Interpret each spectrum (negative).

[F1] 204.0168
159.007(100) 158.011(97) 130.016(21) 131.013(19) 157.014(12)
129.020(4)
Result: Mass differences fit CH2O2 to 158.011, C2H2O3 to 130.016. Observed at 18.6 min. Collision energy 30.

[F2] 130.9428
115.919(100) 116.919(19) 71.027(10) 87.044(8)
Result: Reads as inorganic or metal-containing ion. Confidence 0.80. Observed at 18.7 min. Collision energy 30.

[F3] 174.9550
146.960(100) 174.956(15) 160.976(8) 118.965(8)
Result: Reads as calcium adduct ion (CaC3H3O6-). Confidence 0.89. Observed at 18.7 min. Collision energy 30.

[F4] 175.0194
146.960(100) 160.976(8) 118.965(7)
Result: Reads as inorganic or metal-containing ion. Confidence 0.80. Observed at 18.7 min. Collision energy 30.

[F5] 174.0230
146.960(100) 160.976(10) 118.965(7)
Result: Reads as inorganic or metal-containing ion. Confidence 0.80. Observed at 18.7 min. Collision energy 30.

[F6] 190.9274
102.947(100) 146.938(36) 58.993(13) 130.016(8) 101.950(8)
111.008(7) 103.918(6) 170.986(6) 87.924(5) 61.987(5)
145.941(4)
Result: Reads as inorganic or metal-containing ion. Confidence 0.80. Observed at 18.7 min. Collision energy 30.

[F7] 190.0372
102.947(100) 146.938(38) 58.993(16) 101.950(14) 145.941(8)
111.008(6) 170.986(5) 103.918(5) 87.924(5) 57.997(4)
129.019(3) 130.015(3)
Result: Reads as inorganic or metal-containing ion. Confidence 0.80. Observed at 18.7 min. Collision energy 30.

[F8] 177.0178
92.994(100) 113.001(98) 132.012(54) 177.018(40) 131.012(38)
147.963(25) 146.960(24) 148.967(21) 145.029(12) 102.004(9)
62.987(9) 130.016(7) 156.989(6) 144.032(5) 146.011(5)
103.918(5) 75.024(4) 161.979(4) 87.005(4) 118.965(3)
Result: Mass differences fit CH2O2 to 131.012, CH2O2 + H2O to 113.001. Observed at 18.7 min. Collision energy 30.

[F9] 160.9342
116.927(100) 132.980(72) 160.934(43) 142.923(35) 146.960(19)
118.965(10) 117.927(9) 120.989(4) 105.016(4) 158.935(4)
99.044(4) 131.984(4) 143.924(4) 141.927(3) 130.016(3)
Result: Reads as inorganic or metal-containing ion. Confidence 0.80. Observed at 18.7 min. Collision energy 30.

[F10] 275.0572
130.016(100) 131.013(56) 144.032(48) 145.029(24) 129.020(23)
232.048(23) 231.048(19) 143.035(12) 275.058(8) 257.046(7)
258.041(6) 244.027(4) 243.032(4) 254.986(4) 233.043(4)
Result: Reads as nickel adduct ion (NiC12H15N3O-). Confidence 0.51. Observed at 18.8 min. Collision energy 30.

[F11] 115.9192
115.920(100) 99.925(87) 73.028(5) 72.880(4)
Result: Reads as inorganic or metal-containing ion. This scan alone may not settle the call. Confidence 0.78. Observed at 18.8 min. Collision energy 30.

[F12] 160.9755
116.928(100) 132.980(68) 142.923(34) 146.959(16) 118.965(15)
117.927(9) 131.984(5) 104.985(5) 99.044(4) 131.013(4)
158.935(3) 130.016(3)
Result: Reads as inorganic or metal-containing ion. Confidence 0.80. Observed at 18.8 min. Collision energy 30.

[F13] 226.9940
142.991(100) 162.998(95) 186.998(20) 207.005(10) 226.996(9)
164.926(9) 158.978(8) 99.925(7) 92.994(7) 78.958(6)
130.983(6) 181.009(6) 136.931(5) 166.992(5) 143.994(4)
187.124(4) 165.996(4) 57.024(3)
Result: Ion formula probably C5H2F7O2-. The call may need more than this one scan. Confidence 0.57. Observed at 18.8 min. Collision energy 30.
Peaks:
  226.996 precursor
  166.992 C3HF6O- (C2HFO lost)
  162.998 C4HF6- (CHFO2 lost)
  142.991 C4F5- (CH2F2O2 lost)
  92.994 C3F3-
Candidates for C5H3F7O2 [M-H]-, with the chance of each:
  3,3,4,4,5,5,5-heptafluoropentanoic acid, O=C(O)CC(F)(F)C(F)(F)C(F)(F)F, p=0.26
  other, p=0.74

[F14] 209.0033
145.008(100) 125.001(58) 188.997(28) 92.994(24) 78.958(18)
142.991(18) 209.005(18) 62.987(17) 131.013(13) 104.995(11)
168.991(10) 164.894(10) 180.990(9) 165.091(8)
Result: Ion formula probably C5H3F6O2-. Confidence 0.52. Observed at 18.8 min. Collision energy 30.
Peaks:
  188.997 C5H2F5O2- (HF lost)
  145.008 C4H2F5- (CHFO2 lost)
  142.991 C4F5- (CH3FO2 lost)
  125.001 C4HF4- (CH2F2O2 lost)
  104.995 C4F3-
  92.994 C3F3-
Candidates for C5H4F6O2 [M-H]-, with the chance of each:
  4,4,4-trifluoro-3-(trifluoromethyl)butanoic acid, O=C(O)CC(C(F)(F)F)C(F)(F)F, p=0.13
  2,2,4,4,5,5-hexafluoropentanoic acid, O=C(O)C(F)(F)CC(F)(F)C(F)F, p=0.04
  other, p=0.83

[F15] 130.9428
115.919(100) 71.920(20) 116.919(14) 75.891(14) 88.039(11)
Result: Reads as inorganic or metal-containing ion. Confidence 0.65. Observed at 18.8 min. Collision energy 30.

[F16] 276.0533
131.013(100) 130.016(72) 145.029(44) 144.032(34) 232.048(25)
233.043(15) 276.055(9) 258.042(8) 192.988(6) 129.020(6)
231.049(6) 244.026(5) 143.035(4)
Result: Ranked ion formulas (unconfirmed): C13H11ClN3O2-, score 0.23. Observed at 18.8 min. Collision energy 30.

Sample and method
Species: Homo sapiens
Instrument: Agilent 6545 QTOF
Sample metadata: material: breast cancer cells; extract: 80% methanol; strain: MDA-MB-231; genotype: control (empty vector); chromatography: Reversed phase; Agilent InfityLab Poroshell 120 SB-C18 (100 x 2.1mm, 2.7um)
Title: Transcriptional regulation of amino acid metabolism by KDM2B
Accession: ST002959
